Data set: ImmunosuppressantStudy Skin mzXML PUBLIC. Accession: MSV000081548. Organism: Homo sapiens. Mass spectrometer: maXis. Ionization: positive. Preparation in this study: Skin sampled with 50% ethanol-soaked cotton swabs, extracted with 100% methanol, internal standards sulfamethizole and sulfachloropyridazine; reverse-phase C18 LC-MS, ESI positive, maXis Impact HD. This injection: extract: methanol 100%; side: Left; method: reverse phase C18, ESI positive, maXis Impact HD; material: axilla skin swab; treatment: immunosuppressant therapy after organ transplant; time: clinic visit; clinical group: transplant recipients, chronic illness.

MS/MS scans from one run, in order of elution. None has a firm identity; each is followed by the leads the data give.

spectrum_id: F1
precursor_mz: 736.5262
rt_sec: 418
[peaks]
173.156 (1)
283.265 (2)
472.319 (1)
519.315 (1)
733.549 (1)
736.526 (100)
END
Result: Tentative composition C42H75NO7P+. A better scan would help confirm this.

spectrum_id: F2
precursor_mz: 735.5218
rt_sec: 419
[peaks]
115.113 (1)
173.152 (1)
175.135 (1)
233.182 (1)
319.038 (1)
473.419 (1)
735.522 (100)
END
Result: Tentative composition C37H76NaO12+. Another ion of the same compound would help confirm this.

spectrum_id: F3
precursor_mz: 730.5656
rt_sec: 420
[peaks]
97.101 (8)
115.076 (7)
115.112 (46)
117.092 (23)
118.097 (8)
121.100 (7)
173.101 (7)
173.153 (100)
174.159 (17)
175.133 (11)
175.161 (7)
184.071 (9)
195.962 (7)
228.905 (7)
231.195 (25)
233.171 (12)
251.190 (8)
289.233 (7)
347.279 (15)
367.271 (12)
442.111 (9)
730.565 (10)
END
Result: Ion C37H80NO12+, likely [M+NH4]+ of C37H76O12; structure open. Confidence 0.78.
Structure candidates for C37H76O12 [M+NH4]+, most likely first: 0.23 CCCCOCC(C)OCC(C)OCC(C)OCC(C)OCC(C)OCC(C)OCC(C)OCC(C)OCC(C)OCC(C)OCC(C)O | 0.10 CCCCOC(C)COC(C)COC(C)COC(C)COC(C)COC(C)COC(C)COC(C)COC(C)COC(C)COC(C)CO | 0.67 not listed
Assigned peaks: 97.101: C7H13+ | 115.112: C7H15O+ | 117.092: C6H13O2+ | 231.195: C13H27O3+ | 347.279: C19H39O5+ | 367.271: C18H39O7+ | 730.565: C37H80NO12+ (precursor)

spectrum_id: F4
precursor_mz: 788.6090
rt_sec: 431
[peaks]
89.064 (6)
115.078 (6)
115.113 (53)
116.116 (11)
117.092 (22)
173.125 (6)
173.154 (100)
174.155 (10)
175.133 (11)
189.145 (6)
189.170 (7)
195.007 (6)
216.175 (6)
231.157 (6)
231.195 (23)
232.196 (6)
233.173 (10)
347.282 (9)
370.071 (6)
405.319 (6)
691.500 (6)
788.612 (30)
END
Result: Ion C40H86NO13+, likely [M+NH4]+ of C40H82O13; structure open. Confidence 0.82.
Structure candidates for C40H82O13 [M+NH4]+, most likely first: 0.49 CCCCOCC(C)OCC(C)OCC(C)OCC(C)OCC(C)OCC(C)OCC(C)OCC(C)OCC(C)OCC(C)OCC(C)OCC(C)O | 0.15 CCCCOC(C)COC(C)COC(C)COC(C)COC(C)COC(C)COC(C)COC(C)COC(C)COC(C)COC(C)COC(C)CO | 0.36 not listed
Assigned peaks: 117.092: C6H13O2+ | 216.175: C15H22N+ | 231.195: C13H27O3+ | 405.319: C22H45O6+ | 788.612: C40H86NO13+ (precursor)

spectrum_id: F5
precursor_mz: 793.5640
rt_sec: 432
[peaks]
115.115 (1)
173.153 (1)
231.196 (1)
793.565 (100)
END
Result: Ion C40H82NaO13+, likely [M+Na]+ of C40H82O13; structure open. Another ion of the same compound would help confirm this. Confidence 0.82.
Assigned peaks: 231.196: C13H27O3+ | 793.565: C40H82NaO13+ (precursor)

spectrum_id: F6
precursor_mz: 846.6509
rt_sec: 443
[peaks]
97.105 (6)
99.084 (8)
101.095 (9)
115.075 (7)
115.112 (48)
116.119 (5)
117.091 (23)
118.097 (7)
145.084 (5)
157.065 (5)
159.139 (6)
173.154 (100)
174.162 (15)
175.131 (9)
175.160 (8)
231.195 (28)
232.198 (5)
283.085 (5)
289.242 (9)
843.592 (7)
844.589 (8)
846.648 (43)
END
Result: Tentative composition C43H92NO14+. Confidence 0.70.
Structure candidates for C43H88O14 [M+NH4]+, most likely first: 0.26 CCCCOC(C)COC(C)COC(C)COC(C)COC(C)COC(C)COC(C)COC(C)COC(C)COC(C)COC(C)COC(C)COC(C)CO | 0.09 CCCCOCC(C)OCC(C)OCC(C)OCC(C)OCC(C)OCC(C)OCC(C)OCC(C)OCC(C)OCC(C)OCC(C)OCC(C)OCC(C)O (in silico) | 0.65 not listed
Assigned peaks: 115.075: C6H11O2+ | 115.112: C7H15O+ | 117.091: C6H13O2+ | 157.065: C11H9O+ | 231.195: C13H27O3+ | 846.648: C43H92NO14+ (precursor)

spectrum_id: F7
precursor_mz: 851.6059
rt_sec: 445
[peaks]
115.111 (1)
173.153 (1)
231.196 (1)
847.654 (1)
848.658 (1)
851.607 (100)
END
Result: Tentative composition C43H88NaO14+. Another ion of the same compound would help confirm this. Confidence 0.69.
Assigned peaks: 115.111: C7H15O+ | 231.196: C13H27O3+ | 851.607: C43H88NaO14+ (precursor)

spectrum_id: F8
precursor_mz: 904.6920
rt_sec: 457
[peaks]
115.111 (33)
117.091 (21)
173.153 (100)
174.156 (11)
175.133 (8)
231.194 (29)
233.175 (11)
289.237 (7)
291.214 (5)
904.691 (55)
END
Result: Tentative composition C46H98NO15+. Confidence 0.66.
Structure candidates for C46H94O15 [M+NH4]+, most likely first: 0.43 CCCCOCC(C)OCC(C)OCC(C)OCC(C)OCC(C)OCC(C)OCC(C)OCC(C)OCC(C)OCC(C)OCC(C)OCC(C)OCC(C)OCC(C)O | 0.09 CCCCOC(C)COC(C)COC(C)COC(C)COC(C)COC(C)COC(C)COC(C)COC(C)COC(C)COC(C)COC(C)COC(C)COC(C)CO | 0.48 not listed
Assigned peaks: 115.111: C7H15O+ | 117.091: C6H13O2+ | 233.175: C12H25O4+ | 289.237: C16H33O4+ | 904.691: C46H98NO15+ (precursor)
